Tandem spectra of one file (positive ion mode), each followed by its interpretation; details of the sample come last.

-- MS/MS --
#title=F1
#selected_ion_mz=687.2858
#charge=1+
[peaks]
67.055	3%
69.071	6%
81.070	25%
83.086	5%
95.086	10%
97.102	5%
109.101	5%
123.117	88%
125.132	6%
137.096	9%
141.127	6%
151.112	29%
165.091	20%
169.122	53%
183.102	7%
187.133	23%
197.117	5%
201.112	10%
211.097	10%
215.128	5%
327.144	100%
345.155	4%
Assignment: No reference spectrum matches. Formula candidates: C32H47O16+ (97% of fragment height). Top candidate: [M+H]+ of C32H46O16. Under C32H47O16+: assigned ions: 345.155 C16H25O8+, 327.144 C16H23O7+, 211.097 C11H15O4+, 201.112 C10H17O4+, 197.117 C11H17O3+, 187.133 C10H19O3+, 183.102 C10H15O3+, 169.122 C10H17O2+, 165.091 C10H13O2+, 151.112 C10H15O+, 141.127 C9H17O+, 137.096 C9H13O+, 125.132 C9H17+, 123.117 C9H15+, 109.101 C8H13+, 97.102 C7H13+, 95.086 C7H11+, 83.086 C6H11+, 81.070 C6H9+, 69.071 C5H9+. Retention 5.4 min.

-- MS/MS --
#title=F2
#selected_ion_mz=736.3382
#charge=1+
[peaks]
67.055	5% C5H7+
81.070	26% C6H9+
93.070	5% C7H9+
95.086	10% C7H11+
97.029	9% C5H5O2+
121.101	5% C9H13+
123.117	100% C9H15+
137.096	20% C9H13O+
141.128	6% C9H17O+
151.112	34% C10H15O+
165.091	41% C10H13O2+
169.122	78% C10H17O2+
183.102	18% C10H15O3+
187.133	18% C10H19O3+
197.117	13% C11H17O3+
201.112	51% C10H17O4+
211.096	17% C11H15O4+
215.128	11% C11H19O4+
309.133	5% C16H21O6+
327.144	92%
345.155	5% C16H25O8+
369.227	18% C20H33O6+
Assignment: Tentative composition C33H54NO17+. Estimated probability 0.68. Retention 5.5 min.

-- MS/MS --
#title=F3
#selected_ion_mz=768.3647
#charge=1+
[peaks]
81.070	22% C6H9+
95.086	11% C7H11+
97.029	7% C5H5O2+
109.102	6% C8H13+
123.117	93% C9H15+
137.096	16% C9H13O+
151.112	31% C10H15O+
165.091	44% C10H13O2+
169.122	70% C10H17O2+
183.102	23% C10H15O3+
187.133	28%
197.117	13%
201.112	61% C10H17O4+
211.096	23% C11H15O4+
215.129	11% C11H19O4+
229.107	7% C11H17O5+
299.149	5% C15H23O6+
309.133	5%
327.144	100% C16H23O7+
345.153	10% C26H19N+•
369.227	22% C20H33O6+
397.222	6%
Assignment: Likely formula C34H54O18 ([M+NH4]+, ion C34H58NO18+). Estimated probability 0.79. Retention 5.5 min.

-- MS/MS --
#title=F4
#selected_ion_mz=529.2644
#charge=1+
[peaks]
67.055	7% C5H7+
81.070	36% C6H9+
93.070	7% C7H9+
95.086	10% C7H11+
97.029	7% C5H5O2+
97.102	6% C7H13+
107.086	4%
109.102	7% C8H13+
121.101	4%
123.117	100% C9H15+
133.101	4%
137.096	17% C9H13O+
141.127	6% C9H17O+
151.112	31% C10H15O+
165.091	31% C10H13O2+
169.122	57% C10H17O2+
183.102	14% C10H15O3+
187.133	33% C10H19O3+
201.112	28% C10H17O4+
211.096	13%
369.227	5% C20H33O6+
Assignment: Likely formula C26H40O11 ([M+H]+, ion C26H41O11+). Estimated probability 0.81. Retention 5.4 min.

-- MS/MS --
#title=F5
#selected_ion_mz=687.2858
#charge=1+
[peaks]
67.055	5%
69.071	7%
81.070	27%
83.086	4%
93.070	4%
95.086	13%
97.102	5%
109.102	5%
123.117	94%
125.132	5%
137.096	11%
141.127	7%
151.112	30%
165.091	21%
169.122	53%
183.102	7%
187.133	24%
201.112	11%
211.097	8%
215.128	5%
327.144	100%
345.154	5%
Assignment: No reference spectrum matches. No formula scored well. Low-mass fragments fit 125.132 C9H17+, 123.117 C9H15+, 95.086 C7H11+, 81.070 C6H9+, 69.071 C5H9+. Retention 5.4 min.

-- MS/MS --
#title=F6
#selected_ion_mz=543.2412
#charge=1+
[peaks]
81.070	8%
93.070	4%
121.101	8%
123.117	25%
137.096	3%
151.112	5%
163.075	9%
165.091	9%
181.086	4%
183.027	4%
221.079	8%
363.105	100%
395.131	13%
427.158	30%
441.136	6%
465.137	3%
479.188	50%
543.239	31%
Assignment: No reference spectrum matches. No formula scored well. Low-mass fragments fit 123.117 C9H15+, 121.101 C9H13+, 81.070 C6H9+. Retention 5.4 min.

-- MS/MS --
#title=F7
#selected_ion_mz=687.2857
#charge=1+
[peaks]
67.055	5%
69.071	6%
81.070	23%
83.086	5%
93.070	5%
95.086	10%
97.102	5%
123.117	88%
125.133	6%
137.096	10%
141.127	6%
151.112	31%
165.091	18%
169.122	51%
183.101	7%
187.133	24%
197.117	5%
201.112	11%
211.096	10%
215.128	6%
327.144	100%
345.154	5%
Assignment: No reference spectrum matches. No formula scored well. Low-mass fragments fit 125.133 C9H17+, 123.117 C9H15+, 95.086 C7H11+, 83.086 C6H11+, 81.070 C6H9+, 69.071 C5H9+, 67.055 C5H7+. Retention 5.5 min.

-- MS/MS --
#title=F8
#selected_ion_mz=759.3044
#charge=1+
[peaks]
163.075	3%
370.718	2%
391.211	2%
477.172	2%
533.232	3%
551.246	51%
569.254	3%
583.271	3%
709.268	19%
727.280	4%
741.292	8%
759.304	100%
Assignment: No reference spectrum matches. Formula candidates: C42H47O13+ (82% of fragment height). Retention 5.4 min.

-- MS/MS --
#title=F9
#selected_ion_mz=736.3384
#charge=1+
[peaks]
81.070	24% C6H9+
93.070	4% C7H9+
95.086	12% C7H11+
97.029	7% C5H5O2+
109.101	5% C8H13+
121.101	4% C9H13+
123.117	100% C9H15+
137.096	17% C9H13O+
141.127	5% C9H17O+
151.112	35% C10H15O+
165.091	34% C10H13O2+
169.122	62% C10H17O2+
183.102	17% C10H15O3+
187.133	27% C10H19O3+
197.117	10% C11H17O3+
201.112	48% C10H17O4+
211.096	16% C11H15O4+
215.128	12% C11H19O4+
309.133	5%
327.144	76%
345.154	6% C16H25O8+
369.227	16% C20H33O6+
Assignment: Tentative composition C33H54NO17+. Estimated probability 0.68. Retention 5.5 min.

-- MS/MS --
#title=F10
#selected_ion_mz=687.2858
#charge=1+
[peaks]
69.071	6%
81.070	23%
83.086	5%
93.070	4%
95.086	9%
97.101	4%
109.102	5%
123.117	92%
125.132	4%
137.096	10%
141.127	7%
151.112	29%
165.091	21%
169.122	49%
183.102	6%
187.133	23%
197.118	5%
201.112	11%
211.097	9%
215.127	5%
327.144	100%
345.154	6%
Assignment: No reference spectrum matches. No formula scored well. Low-mass fragments fit 123.117 C9H15+, 109.102 C8H13+, 95.086 C7H11+, 83.086 C6H11+, 81.070 C6H9+, 69.071 C5H9+. Retention 5.4 min.

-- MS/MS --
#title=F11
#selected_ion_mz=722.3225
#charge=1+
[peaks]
81.070	22% C6H9+
93.070	5% C7H9+
95.086	10% C7H11+
97.029	7% C5H5O2+
109.102	7% C8H13+
121.101	6% C9H13+
123.117	97% C9H15+
137.096	17% C9H13O+
151.112	37% C10H15O+
165.091	40% C10H13O2+
169.122	68% C10H17O2+
183.101	18%
187.133	31% C10H19O3+
197.117	9% C11H17O3+
201.112	62% C10H17O4+
211.096	21%
215.127	11%
299.150	6% C15H23O6+
309.133	6%
327.144	100%
345.154	10%
369.228	19% C20H33O6+
Assignment: Likely formula C32H48O17 ([M+NH4]+, ion C32H52NO17+). Estimated probability 0.82. Retention 5.4 min.

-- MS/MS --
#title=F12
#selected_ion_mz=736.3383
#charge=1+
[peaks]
81.070	23% C6H9+
95.086	12% C7H11+
97.029	9% C5H5O2+
109.102	6% C8H13+
121.101	6% C9H13+
123.117	100% C9H15+
137.096	17% C9H13O+
141.127	5% C9H17O+
151.112	33% C10H15O+
165.091	38% C10H13O2+
169.122	65% C10H17O2+
183.102	20% C10H15O3+
187.133	30% C10H19O3+
197.117	9% C11H17O3+
201.112	49% C10H17O4+
211.096	20% C11H15O4+
215.128	14% C11H19O4+
299.148	6%
309.132	5%
327.144	77%
345.153	6%
369.227	16%
Assignment: Tentative composition C33H54NO17+. Estimated probability 0.68. Retention 5.5 min.

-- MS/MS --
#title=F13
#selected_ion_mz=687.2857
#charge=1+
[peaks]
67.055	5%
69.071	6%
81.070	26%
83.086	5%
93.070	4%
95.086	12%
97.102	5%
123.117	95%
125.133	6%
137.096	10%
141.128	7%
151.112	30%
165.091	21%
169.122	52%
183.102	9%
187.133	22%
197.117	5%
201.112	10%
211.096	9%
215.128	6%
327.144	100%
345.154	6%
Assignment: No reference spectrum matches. No formula scored well. Low-mass fragments fit 125.133 C9H17+, 123.117 C9H15+, 95.086 C7H11+, 83.086 C6H11+, 81.070 C6H9+, 69.071 C5H9+. Retention 5.4 min.

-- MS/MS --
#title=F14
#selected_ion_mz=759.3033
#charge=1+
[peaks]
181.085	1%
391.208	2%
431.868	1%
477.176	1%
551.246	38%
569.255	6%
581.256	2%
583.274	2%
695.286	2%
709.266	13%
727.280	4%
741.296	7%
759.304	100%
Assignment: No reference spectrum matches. Formula candidates: C43H43N4O9+ (92% of fragment height). Neutral losses: H2O to 741.296, CH4O to 727.280. Retention 5.4 min.

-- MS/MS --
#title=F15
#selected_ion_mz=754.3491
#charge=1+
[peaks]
81.070	15% C6H9+
93.070	4% C7H9+
95.086	8% C7H11+
97.029	6% C5H5O2+
121.101	4% C9H13+
123.117	74% C9H15+
137.096	13% C9H13O+
151.112	27% C10H15O+
165.091	29% C10H13O2+
167.107	4% C10H15O2+
169.122	52% C10H17O2+
183.101	12%
187.133	23% C10H19O3+
197.117	8% C11H17O3+
201.112	52% C10H17O4+
211.097	19% C11H15O4+
215.128	10% C11H19O4+
229.107	5%
309.133	4%
327.144	100%
345.154	9%
369.227	21% C20H33O6+
Assignment: Tentative composition C33H56NO18+. Estimated probability 0.67. Retention 5.4 min.

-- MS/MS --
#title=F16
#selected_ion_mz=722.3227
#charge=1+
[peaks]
67.055	5% C5H7+
81.070	21% C6H9+
95.086	14% C7H11+
97.029	6% C5H5O2+
97.102	5% C7H13+
109.101	8% C8H13+
123.117	98% C9H15+
137.096	20% C9H13O+
141.127	6% C9H17O+
151.112	35% C10H15O+
165.091	40% C10H13O2+
169.122	71% C10H17O2+
183.102	18% C10H15O3+
187.133	29% C10H19O3+
197.118	10% C11H17O3+
201.112	54% C10H17O4+
211.097	15% C11H15O4+
215.128	15% C11H19O4+
299.150	6% C15H23O6+
327.144	100% C16H23O7+
345.155	6% C16H25O8+
369.226	19%
Assignment: Likely formula C32H48O17 ([M+NH4]+, ion C32H52NO17+). Estimated probability 0.82. Retention 5.4 min.

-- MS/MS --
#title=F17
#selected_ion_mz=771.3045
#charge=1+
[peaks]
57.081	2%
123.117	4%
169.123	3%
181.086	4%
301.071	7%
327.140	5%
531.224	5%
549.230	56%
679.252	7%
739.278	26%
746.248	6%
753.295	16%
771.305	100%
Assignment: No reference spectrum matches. No formula scored well. Neutral losses: H2O to 753.295. Low-mass fragments fit 169.123 C10H17O2+, 123.117 C9H15+. Retention 5.4 min.

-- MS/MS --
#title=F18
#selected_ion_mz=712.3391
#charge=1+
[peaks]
97.029	11% C5H5O2+
107.086	4% C8H11+
117.070	4%
135.080	10% C9H11O+
161.045	3%
163.075	34% C10H11O2+
181.086	100% C10H13O3+
199.096	9%
Assignment: Likely formula C31H50O17 ([M+NH4]+, ion C31H54NO17+). Estimated probability 0.90. Retention 5.5 min.

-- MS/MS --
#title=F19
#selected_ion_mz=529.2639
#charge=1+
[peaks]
67.055	6% C5H7+
81.070	37% C6H9+
85.065	4%
93.070	6% C7H9+
95.086	11% C7H11+
97.029	7% C5H5O2+
97.102	6% C7H13+
109.101	7% C8H13+
111.081	4%
121.101	4%
123.117	100% C9H15+
133.101	4% C10H13+
137.096	18% C9H13O+
141.127	6% C9H17O+
151.112	32% C10H15O+
165.091	30% C10H13O2+
169.122	57% C10H17O2+
183.102	16% C10H15O3+
187.133	28% C10H19O3+
201.112	25% C10H17O4+
211.096	11% C11H15O4+
369.227	5% C20H33O6+
Assignment: Likely formula C26H40O11 ([M+H]+, ion C26H41O11+). Estimated probability 0.81. Retention 5.5 min.

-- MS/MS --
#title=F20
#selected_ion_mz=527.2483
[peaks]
81.070	12% C6H9+
95.086	6% C7H11+
123.117	54% C9H15+
125.133	5% C9H17+
141.127	5% C9H17O+
151.112	19% C10H15O+
165.091	4%
169.122	39% C10H17O2+
187.133	16% C10H19O3+
197.117	3%
201.112	4%
215.128	4%
327.144	100%
345.154	5% C16H25O8+
527.250	4% C26H39O11+ precursor
Assignment: Tentative composition C26H39O11+. Estimated probability 0.82. Retention 5.5 min.

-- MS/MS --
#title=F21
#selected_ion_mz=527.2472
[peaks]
81.070	14% C6H9+
95.086	7% C7H11+
123.117	56% C9H15+
125.133	4% C9H17+
137.096	3%
141.127	5% C9H17O+
151.112	18% C10H15O+
165.092	4% C10H13O2+
169.122	40% C10H17O2+
183.101	4%
187.133	17% C10H19O3+
197.116	4%
201.113	4% C10H17O4+
215.127	3%
309.132	3%
327.144	100%
345.154	5% C16H25O8+
398.214	7%
399.217	22% C24H31O5+
429.191	4%
Assignment: Tentative composition C26H39O11+. Estimated probability 0.82. Retention 5.4 min.

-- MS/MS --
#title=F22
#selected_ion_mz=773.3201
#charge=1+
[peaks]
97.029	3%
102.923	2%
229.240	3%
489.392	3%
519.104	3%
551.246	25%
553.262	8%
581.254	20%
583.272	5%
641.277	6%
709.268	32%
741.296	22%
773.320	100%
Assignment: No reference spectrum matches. No formula scored well. Neutral losses: CH4O to 741.296. Low-mass fragments fit 97.029 C5H5O2+. Retention 5.5 min.

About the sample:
Species: Valeriana officinalis
MS platform: Orbitrap Fusion
Study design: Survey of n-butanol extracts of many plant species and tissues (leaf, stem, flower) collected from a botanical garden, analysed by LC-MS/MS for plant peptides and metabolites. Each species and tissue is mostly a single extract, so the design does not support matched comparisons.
Material: leaf
Setting: botanical garden, adult live plants
Title: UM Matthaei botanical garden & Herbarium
